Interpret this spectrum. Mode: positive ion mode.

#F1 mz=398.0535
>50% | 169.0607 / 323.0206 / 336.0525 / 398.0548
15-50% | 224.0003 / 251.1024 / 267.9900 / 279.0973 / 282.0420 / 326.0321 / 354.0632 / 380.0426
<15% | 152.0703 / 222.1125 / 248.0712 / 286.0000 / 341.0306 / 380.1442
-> Precursor loses H2O to 380.0426, CO2 to 354.0632, C2H5NO2 to 323.0206. By mass alone: 169.0607 C7H9N2O3+. Energy setting: 15.

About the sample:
Source given for the study: Homo sapiens
Study: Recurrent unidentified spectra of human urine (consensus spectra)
